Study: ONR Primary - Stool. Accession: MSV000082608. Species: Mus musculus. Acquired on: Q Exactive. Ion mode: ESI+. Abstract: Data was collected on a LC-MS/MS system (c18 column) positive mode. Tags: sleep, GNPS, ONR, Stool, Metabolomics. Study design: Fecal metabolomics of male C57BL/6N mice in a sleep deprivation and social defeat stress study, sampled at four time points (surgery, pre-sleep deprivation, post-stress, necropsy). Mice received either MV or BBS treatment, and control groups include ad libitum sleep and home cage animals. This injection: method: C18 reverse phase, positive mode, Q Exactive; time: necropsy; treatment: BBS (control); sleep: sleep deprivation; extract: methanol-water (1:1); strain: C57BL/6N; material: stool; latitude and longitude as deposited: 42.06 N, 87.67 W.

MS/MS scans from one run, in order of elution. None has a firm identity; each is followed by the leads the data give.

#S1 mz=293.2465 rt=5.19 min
strong (>30%): 293.248 [C19H33O2+ (precursor)] 109.101 [C8H13+] 95.085 [C7H11+] 81.070 [C6H9+] 67.054 [C5H7+]
medium (5-30%): 261.221 [C18H29O+ (loss of CH4O)] 173.132 163.112 [C11H15O+] 151.111 [C10H15O+] 149.132 [C11H17+] 145.101 [C11H13+] 137.132 [C10H17+] 135.116 [C10H15+] 133.101 [C10H13+] 131.085 [C10H11+] 123.116 [C9H15+] 121.101 [C9H13+] 107.085 [C8H11+] 95.049 [C6H7O+] 93.070 [C7H9+] 79.054 [C6H7+] 69.070 [C5H9+]
What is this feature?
Tentatively the lipid FA 18:3 methyl ester (C19H32O2, [M+H]+). (p = 0.84)

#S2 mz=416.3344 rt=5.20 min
strong (>30%): 118.086 [C5H12NO2+]
medium (5-30%): 416.333 [C23H46NO5+ (precursor)] 120.089 119.085 [C9H11+] 62.982
weak (<5%): 398.312 362.733 324.372 283.686 210.119 204.956 127.957 107.085
Identity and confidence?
Ion formula probably C23H46NO5+. A better scan would help confirm this. (p = 0.68)

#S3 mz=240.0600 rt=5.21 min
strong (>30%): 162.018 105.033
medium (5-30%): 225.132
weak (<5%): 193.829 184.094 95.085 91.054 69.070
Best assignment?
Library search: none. Tentative formulas, best first: C9H10N3O5+ 0.14.
